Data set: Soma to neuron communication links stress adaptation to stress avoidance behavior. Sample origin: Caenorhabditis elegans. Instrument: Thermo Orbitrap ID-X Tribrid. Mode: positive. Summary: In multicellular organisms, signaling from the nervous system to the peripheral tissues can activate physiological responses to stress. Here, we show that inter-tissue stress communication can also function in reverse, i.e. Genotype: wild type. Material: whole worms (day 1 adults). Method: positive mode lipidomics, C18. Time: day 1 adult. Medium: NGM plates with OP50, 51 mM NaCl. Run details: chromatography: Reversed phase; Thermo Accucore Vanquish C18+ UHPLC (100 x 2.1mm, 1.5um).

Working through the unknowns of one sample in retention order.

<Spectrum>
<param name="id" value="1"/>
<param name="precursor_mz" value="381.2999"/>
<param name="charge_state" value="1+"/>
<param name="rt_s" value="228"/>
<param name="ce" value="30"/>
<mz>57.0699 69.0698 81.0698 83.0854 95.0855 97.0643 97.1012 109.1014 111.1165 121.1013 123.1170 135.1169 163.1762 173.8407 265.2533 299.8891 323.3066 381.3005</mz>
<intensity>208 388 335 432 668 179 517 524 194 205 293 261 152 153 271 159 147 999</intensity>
<assignment>"C4H9+" "C5H9+" "C6H9+" "C6H11+" "C7H11+" "C6H9O+" "C7H13+" "C8H13+" "C8H15+" "C9H13+" "C9H15+" "C10H15+" "" "" "" "" "" "precursor"</assignment>
</Spectrum>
Ion formula C23H41O4+; adduct and structure open. This scan alone may not settle the call. The spectrum may be mixed.

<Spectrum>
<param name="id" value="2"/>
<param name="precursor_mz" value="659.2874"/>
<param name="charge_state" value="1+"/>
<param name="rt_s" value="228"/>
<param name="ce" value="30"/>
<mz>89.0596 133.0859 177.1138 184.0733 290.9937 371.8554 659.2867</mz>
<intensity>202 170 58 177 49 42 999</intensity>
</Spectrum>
Small ions: 133.0859 C6H13O3+, 89.0596 C4H9O2+. Formula: undetermined. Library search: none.

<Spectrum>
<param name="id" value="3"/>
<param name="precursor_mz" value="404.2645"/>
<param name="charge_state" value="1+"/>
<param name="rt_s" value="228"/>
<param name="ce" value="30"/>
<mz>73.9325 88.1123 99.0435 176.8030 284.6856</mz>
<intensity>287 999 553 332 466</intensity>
<assignment>"" "C5H14N+" "C5H7O2+" "" ""</assignment>
</Spectrum>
Best ion formula, uncertain: C20H38NO7+. This scan alone may not settle the call.

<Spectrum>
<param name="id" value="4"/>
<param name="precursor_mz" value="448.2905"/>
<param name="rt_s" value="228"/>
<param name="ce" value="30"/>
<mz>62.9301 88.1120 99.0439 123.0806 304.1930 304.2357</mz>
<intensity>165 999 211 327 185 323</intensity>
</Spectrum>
Small ions: 123.0806 C8H11O+, 99.0439 C5H7O2+, 88.1120 C5H14N+. Formula: undetermined. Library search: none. The spectrum may be mixed.

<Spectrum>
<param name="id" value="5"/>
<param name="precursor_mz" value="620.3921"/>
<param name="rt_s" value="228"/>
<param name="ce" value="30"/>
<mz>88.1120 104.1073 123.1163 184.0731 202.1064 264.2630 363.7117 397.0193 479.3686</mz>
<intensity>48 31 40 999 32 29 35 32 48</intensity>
<assignment>"C5H14N+" "" "C9H15+" "C5H15NO4P+" "" "" "" "" ""</assignment>
</Spectrum>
Best ion formula, uncertain: C31H59NO9P+.

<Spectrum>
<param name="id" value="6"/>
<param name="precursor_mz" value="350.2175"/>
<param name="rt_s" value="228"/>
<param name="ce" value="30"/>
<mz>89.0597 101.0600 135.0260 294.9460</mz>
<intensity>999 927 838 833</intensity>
<assignment>"C4H9O2+" "C5H9O2+" "" ""</assignment>
</Spectrum>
Best ion formula, uncertain: C16H32NO7+. This scan alone may not settle the call.

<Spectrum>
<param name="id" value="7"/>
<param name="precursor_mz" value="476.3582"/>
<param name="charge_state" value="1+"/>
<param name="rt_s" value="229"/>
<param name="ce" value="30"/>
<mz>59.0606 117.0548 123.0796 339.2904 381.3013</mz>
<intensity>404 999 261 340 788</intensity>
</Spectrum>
Ion formula C25H50NO7+; adduct and structure open. This scan alone may not settle the call. The spectrum may be mixed.

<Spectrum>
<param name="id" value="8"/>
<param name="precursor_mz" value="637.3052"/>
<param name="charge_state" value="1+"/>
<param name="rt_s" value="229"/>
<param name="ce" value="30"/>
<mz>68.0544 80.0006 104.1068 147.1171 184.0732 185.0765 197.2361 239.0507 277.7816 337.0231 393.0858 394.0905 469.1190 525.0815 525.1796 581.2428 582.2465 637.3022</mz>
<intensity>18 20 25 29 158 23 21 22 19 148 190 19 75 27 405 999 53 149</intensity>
<assignment>"" "" "" "" "C9H12O4+•" "" "" "" "" "C11H15O8P2+" "C15H23O8P2+" "" "" "" "C25H35O8P2+" "C29H43O8P2+" "" "precursor"</assignment>
</Spectrum>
[M+H]+ of C33H50O8P2; a weak lead is CC(C)(C)c1ccc(OP2(=O)OCC3(CO2)COP(=O)(Oc2ccc(C(C)(C)C)cc2C(C)(C)C)OC3)c(C(C)(C)C)c1 or something close to it. This ion alone may not settle the call.

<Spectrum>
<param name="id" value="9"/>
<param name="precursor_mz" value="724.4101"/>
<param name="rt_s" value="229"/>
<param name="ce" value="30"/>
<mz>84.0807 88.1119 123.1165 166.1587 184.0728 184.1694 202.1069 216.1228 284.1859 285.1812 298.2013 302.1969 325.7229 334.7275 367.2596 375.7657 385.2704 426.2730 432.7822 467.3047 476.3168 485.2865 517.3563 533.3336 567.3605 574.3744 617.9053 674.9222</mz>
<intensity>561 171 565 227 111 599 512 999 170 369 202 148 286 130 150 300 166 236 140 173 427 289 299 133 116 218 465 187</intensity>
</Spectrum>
Small ions: 166.1587 C11H20N+, 123.1165 C9H15+, 88.1119 C5H14N+, 84.0807 C5H10N+. Formula: undetermined. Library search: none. The spectrum may be mixed.

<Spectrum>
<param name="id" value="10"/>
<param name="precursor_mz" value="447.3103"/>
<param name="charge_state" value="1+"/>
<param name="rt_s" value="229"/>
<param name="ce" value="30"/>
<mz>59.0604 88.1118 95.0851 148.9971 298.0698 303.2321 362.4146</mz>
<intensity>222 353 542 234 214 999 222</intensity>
<assignment>"" "" "C7H11+" "" "" "C20H31O2+" ""</assignment>
</Spectrum>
Best ion formula, uncertain: C27H43O5+. This ion alone may not settle the call.

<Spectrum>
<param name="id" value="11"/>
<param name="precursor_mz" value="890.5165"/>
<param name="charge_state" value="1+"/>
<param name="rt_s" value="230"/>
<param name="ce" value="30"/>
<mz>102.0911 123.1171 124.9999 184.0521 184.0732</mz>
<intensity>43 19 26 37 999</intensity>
<assignment>"C5H12NO+" "" "" "" ""</assignment>
</Spectrum>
Best ion formula, uncertain: C46H78NNaO12P+. This ion alone may not settle the call.

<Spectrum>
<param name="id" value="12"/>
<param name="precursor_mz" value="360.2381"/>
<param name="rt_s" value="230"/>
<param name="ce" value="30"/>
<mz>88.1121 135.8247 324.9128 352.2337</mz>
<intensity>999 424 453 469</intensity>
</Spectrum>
Best ion formula, uncertain: C18H34NO6+. This scan alone may not settle the call. Some main peaks are unassigned, so the spectrum may be mixed. The spectrum may be mixed.

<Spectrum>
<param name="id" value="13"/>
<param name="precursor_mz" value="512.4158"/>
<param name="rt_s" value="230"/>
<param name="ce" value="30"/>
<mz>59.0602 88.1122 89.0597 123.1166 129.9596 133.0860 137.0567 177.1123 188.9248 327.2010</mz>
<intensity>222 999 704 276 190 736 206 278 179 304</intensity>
<assignment>"" "" "C4H9O2+" "C9H15+" "" "C6H13O3+" "" "C8H17O4+" "" "C14H31O8+"</assignment>
</Spectrum>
Best ion formula, uncertain: C26H58NO8+. The spectrum may be mixed.

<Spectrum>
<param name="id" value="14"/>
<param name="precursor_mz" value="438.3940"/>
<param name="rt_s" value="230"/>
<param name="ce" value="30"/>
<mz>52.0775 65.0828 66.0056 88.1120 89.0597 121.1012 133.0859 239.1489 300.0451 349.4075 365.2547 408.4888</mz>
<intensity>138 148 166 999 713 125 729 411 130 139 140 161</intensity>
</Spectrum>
Small ions: 133.0859 C6H13O3+, 121.1012 C9H13+, 89.0597 C4H9O2+, 88.1120 C5H14N+. Formula: undetermined. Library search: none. The spectrum may be mixed.

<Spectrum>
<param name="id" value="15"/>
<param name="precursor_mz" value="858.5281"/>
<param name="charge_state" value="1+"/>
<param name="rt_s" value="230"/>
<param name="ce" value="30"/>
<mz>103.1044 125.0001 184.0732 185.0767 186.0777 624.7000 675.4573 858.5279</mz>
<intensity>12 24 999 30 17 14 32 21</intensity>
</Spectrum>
Best ion formula, uncertain: C46H78NNaO10P+. This ion alone may not settle the call.
